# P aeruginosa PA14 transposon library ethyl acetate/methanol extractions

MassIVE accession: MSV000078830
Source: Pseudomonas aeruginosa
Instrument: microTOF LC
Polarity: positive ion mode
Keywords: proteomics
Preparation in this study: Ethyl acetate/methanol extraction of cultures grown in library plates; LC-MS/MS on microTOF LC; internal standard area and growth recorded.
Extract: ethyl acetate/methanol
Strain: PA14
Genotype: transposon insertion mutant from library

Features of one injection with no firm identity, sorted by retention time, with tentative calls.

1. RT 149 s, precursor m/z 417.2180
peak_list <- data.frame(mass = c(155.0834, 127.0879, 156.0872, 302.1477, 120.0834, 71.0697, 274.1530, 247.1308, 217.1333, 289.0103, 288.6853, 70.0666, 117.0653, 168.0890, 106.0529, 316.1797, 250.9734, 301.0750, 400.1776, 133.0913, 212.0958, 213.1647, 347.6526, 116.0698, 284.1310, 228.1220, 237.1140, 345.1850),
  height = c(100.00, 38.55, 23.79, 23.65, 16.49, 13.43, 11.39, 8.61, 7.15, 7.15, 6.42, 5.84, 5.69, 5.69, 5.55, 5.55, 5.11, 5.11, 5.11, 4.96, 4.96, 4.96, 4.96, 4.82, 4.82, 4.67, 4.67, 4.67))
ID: Composition C21H29N4O5+; not identified further. A better scan would help confirm this. Much of the strong signal is not assigned to this ion.

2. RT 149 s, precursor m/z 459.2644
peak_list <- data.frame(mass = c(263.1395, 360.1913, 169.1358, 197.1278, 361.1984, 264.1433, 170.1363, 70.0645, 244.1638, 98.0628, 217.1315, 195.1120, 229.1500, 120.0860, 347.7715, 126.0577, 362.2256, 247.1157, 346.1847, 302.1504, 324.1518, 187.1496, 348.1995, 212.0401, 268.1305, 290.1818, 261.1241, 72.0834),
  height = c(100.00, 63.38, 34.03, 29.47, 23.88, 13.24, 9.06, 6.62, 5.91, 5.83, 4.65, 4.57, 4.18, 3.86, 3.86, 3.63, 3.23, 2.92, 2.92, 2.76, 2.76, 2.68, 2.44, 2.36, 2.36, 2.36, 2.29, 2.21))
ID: Tentative composition C24H35N4O5+. A better scan would help confirm this.

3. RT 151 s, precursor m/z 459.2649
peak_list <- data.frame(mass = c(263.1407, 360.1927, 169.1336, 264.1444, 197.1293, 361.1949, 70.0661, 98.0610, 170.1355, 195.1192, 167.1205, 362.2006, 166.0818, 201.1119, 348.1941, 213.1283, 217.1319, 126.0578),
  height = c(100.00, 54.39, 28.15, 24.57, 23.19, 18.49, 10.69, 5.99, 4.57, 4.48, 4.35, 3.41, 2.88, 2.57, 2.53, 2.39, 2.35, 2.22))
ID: Tentative composition C24H35N4O5+. A better scan would help confirm this.
Possible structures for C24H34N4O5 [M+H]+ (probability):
  CC(C)C(N)C(=O)N1CCCC1C(=O)N1CCCC1C(=O)NC(Cc1ccccc1)C(=O)O (in silico) 0.08
  CC(C)C(NC(=O)C1CCCN1)C(=O)N1CCCC1C(=O)NC(Cc1ccccc1)C(=O)O (in silico) 0.04
  CC(C)C(N)C(=O)N1CCCC1C(=O)NC(Cc1ccccc1)C(=O)N1CCCC1C(=O)O (in silico) 0.03
  not listed 0.85

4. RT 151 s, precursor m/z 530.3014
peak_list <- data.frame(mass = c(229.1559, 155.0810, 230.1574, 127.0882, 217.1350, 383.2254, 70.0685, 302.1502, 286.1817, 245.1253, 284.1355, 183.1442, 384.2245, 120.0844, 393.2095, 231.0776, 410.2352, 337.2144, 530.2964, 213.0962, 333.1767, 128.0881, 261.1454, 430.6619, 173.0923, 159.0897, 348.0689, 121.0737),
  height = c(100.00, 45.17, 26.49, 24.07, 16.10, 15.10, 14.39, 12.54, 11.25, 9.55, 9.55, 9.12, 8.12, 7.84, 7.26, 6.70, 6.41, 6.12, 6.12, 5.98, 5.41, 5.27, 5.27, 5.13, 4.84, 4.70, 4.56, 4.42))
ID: [M+H]+ of C27H39N5O6; a weak lead is CCC(C)C(NC(=O)C1CCCN1C(=O)CNC(=O)C1CCCN1C(=O)C(N)Cc1ccccc1)C(=O)O or something close to it. Likely class: Polypeptides. A better scan would help confirm this.
Possible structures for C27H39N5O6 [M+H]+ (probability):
  CCC(C)C(NC(=O)C1CCCN1C(=O)CNC(=O)C1CCCN1C(=O)C(N)Cc1ccccc1)C(=O)O 0.33
  CC(C)CC(NC(=O)C1CCCN1C(=O)CNC(=O)C1CCCN1C(=O)C(N)Cc1ccccc1)C(=O)O (in silico) 0.07
  CCC(C)C(NC(=O)C1CCCN1C(=O)C(Cc1ccccc1)NC(=O)C1CCCN1C(=O)CN)C(=O)O 0.03
  not listed 0.57

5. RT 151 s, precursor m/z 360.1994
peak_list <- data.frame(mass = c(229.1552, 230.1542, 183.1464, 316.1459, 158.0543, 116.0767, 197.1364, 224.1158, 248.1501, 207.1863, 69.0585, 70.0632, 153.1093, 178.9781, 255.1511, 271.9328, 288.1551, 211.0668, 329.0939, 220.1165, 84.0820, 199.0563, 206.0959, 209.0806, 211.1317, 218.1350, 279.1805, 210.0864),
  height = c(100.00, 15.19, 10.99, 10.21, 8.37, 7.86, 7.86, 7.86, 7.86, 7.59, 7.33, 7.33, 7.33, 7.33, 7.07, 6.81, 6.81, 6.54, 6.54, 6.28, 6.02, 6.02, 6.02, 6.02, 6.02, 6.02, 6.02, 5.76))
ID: Tentative composition C16H30N3O4S+. A better scan would help confirm this.
Possible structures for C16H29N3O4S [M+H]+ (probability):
  Met-Pro-Ile, CCC(C)C(NC(=O)C1CCCN1C(=O)C(N)CCSC)C(=O)O 0.24
  Met-Pro-Leu, CSCCC(N)C(=O)N1CCCC1C(=O)NC(CC(C)C)C(=O)O 0.06
  CSCCC(N)C(=O)N1CCC(C(=O)NC(C(=O)O)C(C)C)CC1 0.03
  not listed 0.67

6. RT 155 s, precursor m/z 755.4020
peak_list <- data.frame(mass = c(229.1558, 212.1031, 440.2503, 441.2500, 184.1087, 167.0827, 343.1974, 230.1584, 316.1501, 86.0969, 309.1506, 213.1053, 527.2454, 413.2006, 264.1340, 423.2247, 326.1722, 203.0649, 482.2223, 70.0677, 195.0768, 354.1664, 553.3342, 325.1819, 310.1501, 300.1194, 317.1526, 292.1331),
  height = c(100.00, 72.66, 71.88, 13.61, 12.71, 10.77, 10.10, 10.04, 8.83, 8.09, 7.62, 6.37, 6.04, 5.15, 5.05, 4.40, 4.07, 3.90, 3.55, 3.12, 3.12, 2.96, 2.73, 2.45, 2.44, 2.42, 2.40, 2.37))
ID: Ion C33H55N8O12+, likely [M+H]+ of C33H54N8O12; structure open.

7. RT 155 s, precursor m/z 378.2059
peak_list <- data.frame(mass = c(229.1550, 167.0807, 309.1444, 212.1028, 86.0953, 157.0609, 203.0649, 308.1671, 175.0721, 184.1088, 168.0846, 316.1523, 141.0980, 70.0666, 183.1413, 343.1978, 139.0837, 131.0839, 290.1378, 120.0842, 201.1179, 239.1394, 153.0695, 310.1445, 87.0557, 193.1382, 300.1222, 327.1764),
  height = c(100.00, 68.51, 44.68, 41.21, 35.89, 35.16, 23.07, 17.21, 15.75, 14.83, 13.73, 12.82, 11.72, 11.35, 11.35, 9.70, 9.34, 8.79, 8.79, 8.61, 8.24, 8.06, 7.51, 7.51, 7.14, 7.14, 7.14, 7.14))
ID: Tentative composition C19H28N3O5+. A better scan would help confirm this.

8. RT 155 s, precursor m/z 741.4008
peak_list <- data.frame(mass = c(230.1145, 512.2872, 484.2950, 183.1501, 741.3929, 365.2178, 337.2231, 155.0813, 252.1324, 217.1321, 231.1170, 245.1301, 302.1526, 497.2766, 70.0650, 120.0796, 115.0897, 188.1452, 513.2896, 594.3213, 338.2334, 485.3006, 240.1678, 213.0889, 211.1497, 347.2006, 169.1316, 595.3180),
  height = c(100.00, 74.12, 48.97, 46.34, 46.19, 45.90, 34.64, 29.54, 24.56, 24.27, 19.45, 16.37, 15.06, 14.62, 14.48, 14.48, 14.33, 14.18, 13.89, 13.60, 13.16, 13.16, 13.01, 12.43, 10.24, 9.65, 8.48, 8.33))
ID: [M+H]+ of C36H52N8O9; a weak lead is CCC(C)C(NC(=O)C1CCCN1C(=O)CNC(=O)C1CCCN1C(=O)C(N)Cc1ccccc1)C(=O)N1CCCC1C(=O)NC(CC(N)=O)C(=O)O or something close to it.
Possible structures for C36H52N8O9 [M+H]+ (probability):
  CCC(C)C(NC(=O)C1CCCN1C(=O)CNC(=O)C1CCCN1C(=O)C(N)Cc1ccccc1)C(=O)N1CCCC1C(=O)NC(CC(N)=O)C(=O)O 0.63
  CC(C)CC(NC(=O)C1CCCN1C(=O)CNC(=O)C1CCCN1C(=O)C(N)Cc1ccccc1)C(=O)N1CCCC1C(=O)NC(CC(N)=O)C(=O)O (in silico) 0.03
  not listed 0.34

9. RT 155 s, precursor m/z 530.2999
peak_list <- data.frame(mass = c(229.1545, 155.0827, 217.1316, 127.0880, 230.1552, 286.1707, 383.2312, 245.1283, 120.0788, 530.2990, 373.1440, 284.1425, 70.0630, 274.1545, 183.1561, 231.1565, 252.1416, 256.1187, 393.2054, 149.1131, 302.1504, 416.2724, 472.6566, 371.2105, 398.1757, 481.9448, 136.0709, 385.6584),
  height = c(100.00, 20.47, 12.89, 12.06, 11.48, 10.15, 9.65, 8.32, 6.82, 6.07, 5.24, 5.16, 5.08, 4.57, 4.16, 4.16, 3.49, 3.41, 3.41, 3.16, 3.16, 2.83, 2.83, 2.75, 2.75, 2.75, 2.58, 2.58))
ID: [M+H]+ of C27H39N5O6; a weak lead is CCC(C)C(NC(=O)C1CCCN1C(=O)CNC(=O)C1CCCN1C(=O)C(N)Cc1ccccc1)C(=O)O or something close to it. Likely class: Polypeptides.
Possible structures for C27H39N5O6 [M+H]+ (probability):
  CCC(C)C(NC(=O)C1CCCN1C(=O)CNC(=O)C1CCCN1C(=O)C(N)Cc1ccccc1)C(=O)O 0.36
  CC(C)CC(NC(=O)C1CCCN1C(=O)CNC(=O)C1CCCN1C(=O)C(N)Cc1ccccc1)C(=O)O (in silico) 0.08
  CCC(C)C(NC(=O)C1CCCN1C(=O)C(Cc1ccccc1)NC(=O)C1CCCN1C(=O)CN)C(=O)O 0.04
  not listed 0.52

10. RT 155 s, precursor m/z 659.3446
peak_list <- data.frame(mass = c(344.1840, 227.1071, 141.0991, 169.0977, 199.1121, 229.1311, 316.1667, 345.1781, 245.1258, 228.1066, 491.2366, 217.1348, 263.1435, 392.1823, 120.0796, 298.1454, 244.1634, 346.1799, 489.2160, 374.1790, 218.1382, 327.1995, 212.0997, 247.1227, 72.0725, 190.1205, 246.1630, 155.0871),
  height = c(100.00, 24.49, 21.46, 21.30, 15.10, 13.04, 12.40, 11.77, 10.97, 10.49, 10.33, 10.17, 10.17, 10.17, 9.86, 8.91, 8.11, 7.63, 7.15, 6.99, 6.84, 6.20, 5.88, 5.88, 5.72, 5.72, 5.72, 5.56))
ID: Ion C32H47N6O9+, likely [M+H]+ of C32H46N6O9; structure open. A better scan would help confirm this.
Possible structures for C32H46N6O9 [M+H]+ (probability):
  CC(N)C(=O)N1CCCC1C(=O)NC(Cc1ccccc1)C(=O)N1CCCC1C(=O)NC(CCC(=O)O)C(=O)NC(C(=O)O)C(C)C (in silico) 0.17
  not listed 0.83

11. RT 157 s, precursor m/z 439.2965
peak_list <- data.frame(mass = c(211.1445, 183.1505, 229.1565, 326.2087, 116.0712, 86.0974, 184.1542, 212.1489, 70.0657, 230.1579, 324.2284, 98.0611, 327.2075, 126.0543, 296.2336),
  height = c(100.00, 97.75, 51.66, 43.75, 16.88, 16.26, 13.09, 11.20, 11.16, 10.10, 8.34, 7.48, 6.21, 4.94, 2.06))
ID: Ion C22H39N4O5+, likely [M+H]+ of C22H38N4O5; structure open. Likely class: Polypeptides. A better scan would help confirm this.

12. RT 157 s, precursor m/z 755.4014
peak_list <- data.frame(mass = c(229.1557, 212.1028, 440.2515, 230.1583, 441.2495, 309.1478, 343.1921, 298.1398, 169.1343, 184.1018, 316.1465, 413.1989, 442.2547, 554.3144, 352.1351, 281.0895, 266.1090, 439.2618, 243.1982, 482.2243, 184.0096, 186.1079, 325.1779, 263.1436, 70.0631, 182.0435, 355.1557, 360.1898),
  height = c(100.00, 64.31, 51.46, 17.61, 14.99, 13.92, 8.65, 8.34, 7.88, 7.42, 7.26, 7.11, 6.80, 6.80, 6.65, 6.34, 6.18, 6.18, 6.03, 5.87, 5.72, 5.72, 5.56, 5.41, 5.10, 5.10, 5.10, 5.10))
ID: Ion C33H55N8O12+, likely [M+H]+ of C33H54N8O12; structure open.

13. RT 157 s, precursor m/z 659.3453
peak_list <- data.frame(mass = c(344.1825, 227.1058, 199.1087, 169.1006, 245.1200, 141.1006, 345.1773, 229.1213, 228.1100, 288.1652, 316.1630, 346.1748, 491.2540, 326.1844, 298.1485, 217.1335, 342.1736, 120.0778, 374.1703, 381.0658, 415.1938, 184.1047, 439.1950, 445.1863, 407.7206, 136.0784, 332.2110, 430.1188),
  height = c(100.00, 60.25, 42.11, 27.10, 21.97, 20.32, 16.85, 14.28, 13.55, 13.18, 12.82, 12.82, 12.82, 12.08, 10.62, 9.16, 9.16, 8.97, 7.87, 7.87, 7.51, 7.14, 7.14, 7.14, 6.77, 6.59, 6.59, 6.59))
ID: Ion C32H47N6O9+, likely [M+H]+ of C32H46N6O9; structure open. A better scan would help confirm this.
Possible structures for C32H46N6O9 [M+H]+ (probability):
  CC(N)C(=O)N1CCCC1C(=O)NC(Cc1ccccc1)C(=O)N1CCCC1C(=O)NC(CCC(=O)O)C(=O)NC(C(=O)O)C(C)C (in silico) 0.16
  not listed 0.84

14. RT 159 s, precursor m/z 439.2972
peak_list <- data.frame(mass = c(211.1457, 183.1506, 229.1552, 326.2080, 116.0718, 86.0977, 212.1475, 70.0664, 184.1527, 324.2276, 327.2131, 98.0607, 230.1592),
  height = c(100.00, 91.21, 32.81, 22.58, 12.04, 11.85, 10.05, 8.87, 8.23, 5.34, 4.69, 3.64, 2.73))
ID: Tentative composition C22H39N4O5+. A better scan would help confirm this.

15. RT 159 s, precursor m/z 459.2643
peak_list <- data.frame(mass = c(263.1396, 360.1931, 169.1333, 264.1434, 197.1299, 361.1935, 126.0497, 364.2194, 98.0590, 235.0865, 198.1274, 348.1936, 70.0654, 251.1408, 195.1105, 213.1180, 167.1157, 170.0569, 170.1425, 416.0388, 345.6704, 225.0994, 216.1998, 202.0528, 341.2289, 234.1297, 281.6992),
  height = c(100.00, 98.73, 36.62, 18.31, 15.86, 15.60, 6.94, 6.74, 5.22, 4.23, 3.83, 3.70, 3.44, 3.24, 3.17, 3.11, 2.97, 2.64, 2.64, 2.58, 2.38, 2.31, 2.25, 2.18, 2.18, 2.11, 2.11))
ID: Tentative composition C24H35N4O5+. A better scan would help confirm this.
Possible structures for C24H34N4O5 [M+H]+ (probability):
  CC(C)C(N)C(=O)N1CCCC1C(=O)N1CCCC1C(=O)NC(Cc1ccccc1)C(=O)O (in silico) 0.08
  CC(C)C(NC(=O)C1CCCN1)C(=O)N1CCCC1C(=O)NC(Cc1ccccc1)C(=O)O (in silico) 0.04
  CC(C)C(N)C(=O)N1CCCC1C(=O)NC(Cc1ccccc1)C(=O)N1CCCC1C(=O)O (in silico) 0.03
  not listed 0.85
